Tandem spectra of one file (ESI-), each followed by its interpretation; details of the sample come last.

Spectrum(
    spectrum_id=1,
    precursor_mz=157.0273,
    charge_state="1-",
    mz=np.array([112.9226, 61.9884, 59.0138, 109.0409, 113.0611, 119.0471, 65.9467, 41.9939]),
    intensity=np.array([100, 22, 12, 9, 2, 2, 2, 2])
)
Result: Likely inorganic or metal-containing ion. A better scan would help confirm this. Retention time: 213 s. Energy setting: 77.

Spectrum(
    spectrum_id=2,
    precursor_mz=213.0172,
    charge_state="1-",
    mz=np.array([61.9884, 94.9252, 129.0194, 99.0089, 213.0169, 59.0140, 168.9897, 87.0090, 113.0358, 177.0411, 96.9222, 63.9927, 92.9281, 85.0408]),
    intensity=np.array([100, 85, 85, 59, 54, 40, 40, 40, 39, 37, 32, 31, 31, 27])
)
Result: Composition C6H10ClO6-; not identified further. Retention time: 218 s. Energy setting: 77.

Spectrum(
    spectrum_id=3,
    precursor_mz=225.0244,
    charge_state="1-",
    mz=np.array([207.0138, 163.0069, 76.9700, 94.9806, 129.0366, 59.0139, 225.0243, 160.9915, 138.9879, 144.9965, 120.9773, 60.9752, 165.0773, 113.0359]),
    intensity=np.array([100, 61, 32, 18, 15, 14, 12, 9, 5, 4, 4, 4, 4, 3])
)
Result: Neutral losses: H2O to 207.0138. Fragments with one fitting formula: 59.0139 C2H3O2-. Retention time: 211 s. Energy setting: 77.

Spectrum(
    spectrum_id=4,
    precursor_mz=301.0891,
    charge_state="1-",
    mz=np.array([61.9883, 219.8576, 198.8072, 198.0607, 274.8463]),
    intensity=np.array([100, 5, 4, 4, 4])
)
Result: Candidate ion formulas, none certain: C8H17N2O10- (score 0.60, explains 54%). Retention time: 230 s. Energy setting: 77.

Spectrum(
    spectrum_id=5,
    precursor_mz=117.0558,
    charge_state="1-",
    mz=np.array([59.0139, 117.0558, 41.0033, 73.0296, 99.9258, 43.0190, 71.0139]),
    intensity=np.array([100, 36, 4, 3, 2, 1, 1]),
    assignment=["C2H3O2- loss of C3H6O", "C5H9O3- (precursor)", "", "", "", "", ""]
)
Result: Tentatively 3-hydroxyisovaleric acid, CC(C)(O)CC(=O)O (C5H10O3, [M-H]-). Retention time: 220 s. Energy setting: 77.
Chance of each structure for C5H10O3 [M-H]-: 3-hydroxyisovaleric acid, CC(C)(O)CC(=O)O, p=0.68; 3-hydroxypentanoic acid, CCC(O)CC(=O)O, p=0.05; something else, p=0.27

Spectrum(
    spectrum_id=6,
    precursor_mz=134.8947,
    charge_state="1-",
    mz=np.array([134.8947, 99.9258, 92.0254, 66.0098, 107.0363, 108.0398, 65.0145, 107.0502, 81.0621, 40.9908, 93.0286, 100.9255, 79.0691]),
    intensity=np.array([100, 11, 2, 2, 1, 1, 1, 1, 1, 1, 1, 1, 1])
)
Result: Unassigned. The spectrum may be mixed. Retention time: 213 s. Energy setting: 77.

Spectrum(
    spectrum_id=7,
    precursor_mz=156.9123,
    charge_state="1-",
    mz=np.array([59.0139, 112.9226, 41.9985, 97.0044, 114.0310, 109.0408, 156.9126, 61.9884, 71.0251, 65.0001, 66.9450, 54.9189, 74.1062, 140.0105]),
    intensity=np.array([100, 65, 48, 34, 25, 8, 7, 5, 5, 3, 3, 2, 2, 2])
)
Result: Neutral losses: CO2 to 112.9226. The spectrum may be mixed. Retention time: 224 s. Energy setting: 77.

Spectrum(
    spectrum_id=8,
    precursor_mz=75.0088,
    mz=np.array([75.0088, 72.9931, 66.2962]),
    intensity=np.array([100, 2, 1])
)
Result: Composition C2H3O3-; not identified further. A better scan would help confirm this. Retention time: 217 s. Energy setting: 77.

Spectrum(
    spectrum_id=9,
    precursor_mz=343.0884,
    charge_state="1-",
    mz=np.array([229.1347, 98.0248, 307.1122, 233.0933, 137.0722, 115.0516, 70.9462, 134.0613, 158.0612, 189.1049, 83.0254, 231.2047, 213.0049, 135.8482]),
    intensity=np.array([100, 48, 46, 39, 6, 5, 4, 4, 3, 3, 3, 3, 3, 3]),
    assignment=["C14H17N2O- loss of CH3ClO2S", "C4H4NO2-", "C15H19N2O3S- loss of HCl", "C12H13N2O3- loss of C3H7ClS", "C7H9N2O-", "C4H7N2O2-", "", "", "", "", "", "", "", ""]
)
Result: [M+Cl]- of C15H20N2O3S, probably benzylpenilloic acid, CC1(C)SC(CNC(=O)Cc2ccccc2)NC1C(=O)O. Another ion of the same compound would help confirm this. Retention time: 214 s. Energy setting: 77.

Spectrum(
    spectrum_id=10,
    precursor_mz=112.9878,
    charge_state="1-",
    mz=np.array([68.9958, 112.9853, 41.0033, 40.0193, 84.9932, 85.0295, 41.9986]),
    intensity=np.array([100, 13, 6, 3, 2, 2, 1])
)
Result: Likely formula C4H2O4 ([M-H]-, ion C4HO4-). Retention time: 223 s. Energy setting: 77.

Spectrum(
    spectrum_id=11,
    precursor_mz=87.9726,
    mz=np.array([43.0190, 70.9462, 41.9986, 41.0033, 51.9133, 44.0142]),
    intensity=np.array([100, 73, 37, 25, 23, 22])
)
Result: Likely inorganic or metal-containing ion. A better scan would help confirm this. Retention time: 216 s. Energy setting: 77.

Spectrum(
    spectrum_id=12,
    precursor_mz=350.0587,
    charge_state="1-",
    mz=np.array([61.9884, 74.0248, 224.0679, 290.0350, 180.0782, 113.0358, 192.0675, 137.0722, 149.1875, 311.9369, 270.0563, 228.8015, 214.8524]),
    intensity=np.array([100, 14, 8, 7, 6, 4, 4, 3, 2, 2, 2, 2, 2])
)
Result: Fragments with one fitting formula: 74.0248 C2H4NO2-. Retention time: 225 s. Energy setting: 77.

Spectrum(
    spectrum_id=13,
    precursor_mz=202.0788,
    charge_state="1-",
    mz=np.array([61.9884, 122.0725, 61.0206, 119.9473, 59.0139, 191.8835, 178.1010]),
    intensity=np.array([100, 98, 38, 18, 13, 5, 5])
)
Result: Fragments with one fitting formula: 122.0725 C6H8N3-. Retention time: 223 s. Energy setting: 77.

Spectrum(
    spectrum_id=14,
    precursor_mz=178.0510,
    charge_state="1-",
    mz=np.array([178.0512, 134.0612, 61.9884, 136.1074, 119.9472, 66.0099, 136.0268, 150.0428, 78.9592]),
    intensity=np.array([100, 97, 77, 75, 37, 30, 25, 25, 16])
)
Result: Composition C9H8NO3-; not identified further. Retention time: 232 s. Energy setting: 77.

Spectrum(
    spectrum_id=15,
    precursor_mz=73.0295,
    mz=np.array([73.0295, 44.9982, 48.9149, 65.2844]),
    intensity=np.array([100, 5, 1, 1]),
    assignment=["C3H5O2- (precursor)", "CHO2- loss of C2H4", "", ""]
)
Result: Composition C3H5O2-; not identified further. A better scan would help confirm this. Retention time: 223 s. Energy setting: 77.
Chance of each structure for C3H6O2 [M-H]-: propionate, CCC(=O)O, p=0.29; something else, p=0.71

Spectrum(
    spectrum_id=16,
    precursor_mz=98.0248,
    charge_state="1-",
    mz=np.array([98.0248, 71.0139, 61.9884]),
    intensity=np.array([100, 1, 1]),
    assignment=["C4H4NO2- (precursor)", "C3H3O2- loss of HCN", ""]
)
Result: Composition C4H4NO2-; not identified further. Retention time: 225 s. Energy setting: 77.

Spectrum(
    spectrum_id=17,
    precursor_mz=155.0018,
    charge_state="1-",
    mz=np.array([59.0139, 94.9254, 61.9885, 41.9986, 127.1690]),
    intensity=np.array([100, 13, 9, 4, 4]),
    assignment=["C2H3O2- loss of CH4O3S", "", "", "", ""]
)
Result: Ion formula probably C3H7O5S-. A better scan would help confirm this. Retention time: 221 s. Energy setting: 77.

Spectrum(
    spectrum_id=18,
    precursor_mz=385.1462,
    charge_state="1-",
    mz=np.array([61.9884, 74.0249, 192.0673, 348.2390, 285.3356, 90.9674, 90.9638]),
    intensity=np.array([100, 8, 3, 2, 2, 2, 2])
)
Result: Candidate ion formulas, none certain: C13H25N2O11- (score 0.79, explains 64%). Fragments with one fitting formula: 74.0249 C2H4NO2-. Retention time: 223 s. Energy setting: 77.

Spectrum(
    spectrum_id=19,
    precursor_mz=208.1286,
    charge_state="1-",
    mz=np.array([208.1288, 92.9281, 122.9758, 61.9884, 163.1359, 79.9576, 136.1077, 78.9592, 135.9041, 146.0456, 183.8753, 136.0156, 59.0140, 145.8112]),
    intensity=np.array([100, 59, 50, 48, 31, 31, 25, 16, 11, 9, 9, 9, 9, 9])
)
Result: Fragments with one fitting formula: 59.0140 C2H3O2-. Retention time: 219 s. Energy setting: 77.

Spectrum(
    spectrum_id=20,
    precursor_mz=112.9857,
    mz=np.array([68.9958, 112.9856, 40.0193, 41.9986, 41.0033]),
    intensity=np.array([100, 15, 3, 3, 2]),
    assignment=["CF3- loss of CO2", "C2F3O2- (precursor)", "", "", ""]
)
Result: [M-H]- of C2HF3O2, probably Trifluoroacetic acid, O=C(O)C(F)(F)F. Likely class: Carboxylic acids and derivatives. Retention time: 217 s. Energy setting: 77.
Chance of each structure for C2HF3O2 [M-H]-: Trifluoroacetic acid, O=C(O)C(F)(F)F, p=0.82; something else, p=0.18

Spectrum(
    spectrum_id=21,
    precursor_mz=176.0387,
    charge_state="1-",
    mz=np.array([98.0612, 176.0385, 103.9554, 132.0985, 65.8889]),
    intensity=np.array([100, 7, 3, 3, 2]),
    assignment=["C5H8NO- loss of CH2O2S", "C6H10NO3S- (precursor)", "", "", ""]
)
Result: Likely formula C6H11NO3S ([M-H]-, ion C6H10NO3S-). Likely class: Carboxylic acids and derivatives. Retention time: 215 s. Energy setting: 77.

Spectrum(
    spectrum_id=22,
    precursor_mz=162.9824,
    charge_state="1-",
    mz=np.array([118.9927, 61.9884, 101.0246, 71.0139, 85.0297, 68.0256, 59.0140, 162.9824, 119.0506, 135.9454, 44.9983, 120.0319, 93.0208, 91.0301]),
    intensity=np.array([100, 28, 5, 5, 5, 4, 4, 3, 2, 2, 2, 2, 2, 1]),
    assignment=["C2F5- loss of CO2", "", "", "", "", "", "", "C3F5O2- (precursor)", "", "", "", "", "", ""]
)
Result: Ion formula probably C3F5O2-. Retention time: 218 s. Energy setting: 77.

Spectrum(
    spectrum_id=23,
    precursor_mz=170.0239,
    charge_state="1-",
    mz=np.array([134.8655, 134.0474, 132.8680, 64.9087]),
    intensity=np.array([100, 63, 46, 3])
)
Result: Likely formula C5H5N5 ([M+Cl]-, ion C5H5ClN5-). Much of the strong signal is not assigned to this ion. Retention time: 212 s. Energy setting: 77.

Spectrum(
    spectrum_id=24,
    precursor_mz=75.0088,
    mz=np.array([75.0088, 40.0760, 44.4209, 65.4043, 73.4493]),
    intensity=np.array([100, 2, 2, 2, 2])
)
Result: Composition C2H3O3-; not identified further. A better scan would help confirm this. Retention time: 225 s. Energy setting: 77.

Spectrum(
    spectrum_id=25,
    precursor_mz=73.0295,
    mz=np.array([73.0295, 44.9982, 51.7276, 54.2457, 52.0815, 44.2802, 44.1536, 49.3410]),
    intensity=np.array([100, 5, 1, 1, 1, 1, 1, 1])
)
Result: Composition C3H5O2-; not identified further. A better scan would help confirm this. Retention time: 228 s. Energy setting: 77.

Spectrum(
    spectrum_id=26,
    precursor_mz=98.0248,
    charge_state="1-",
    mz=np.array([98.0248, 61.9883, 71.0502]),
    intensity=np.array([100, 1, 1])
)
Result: Composition C4H4NO2-; not identified further. A better scan would help confirm this. Retention time: 215 s. Energy setting: 77.

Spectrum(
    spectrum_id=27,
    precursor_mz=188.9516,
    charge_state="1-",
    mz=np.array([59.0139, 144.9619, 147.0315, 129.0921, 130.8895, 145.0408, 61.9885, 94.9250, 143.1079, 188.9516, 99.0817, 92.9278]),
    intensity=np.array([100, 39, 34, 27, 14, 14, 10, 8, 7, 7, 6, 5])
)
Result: Likely formula C7H4Cl2O2 ([M-H]-, ion C7H3Cl2O2-). Retention time: 218 s. Energy setting: 77.

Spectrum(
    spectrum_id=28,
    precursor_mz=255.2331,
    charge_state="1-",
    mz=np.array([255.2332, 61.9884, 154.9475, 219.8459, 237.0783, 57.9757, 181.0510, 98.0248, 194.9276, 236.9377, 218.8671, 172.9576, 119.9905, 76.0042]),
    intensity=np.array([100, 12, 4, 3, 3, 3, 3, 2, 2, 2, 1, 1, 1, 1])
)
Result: Ion formula probably C16H31O2-. Retention time: 227 s. Energy setting: 77.

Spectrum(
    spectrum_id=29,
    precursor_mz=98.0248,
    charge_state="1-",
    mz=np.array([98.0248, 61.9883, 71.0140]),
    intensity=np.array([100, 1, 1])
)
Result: Composition C4H4NO2-; not identified further. Retention time: 229 s. Energy setting: 77.

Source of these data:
Organism or sample type: Mus musculus
Instrument: Thermo orbitrap exploris 240
Preparation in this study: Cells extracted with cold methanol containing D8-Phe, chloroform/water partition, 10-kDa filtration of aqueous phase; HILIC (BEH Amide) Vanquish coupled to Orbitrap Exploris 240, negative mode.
Genotype: MBC knockout
Treatment: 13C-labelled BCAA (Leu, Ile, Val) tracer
Material: differentiated brown adipocytes
Time: 6 h
Sample metadata: Cell
Dataset: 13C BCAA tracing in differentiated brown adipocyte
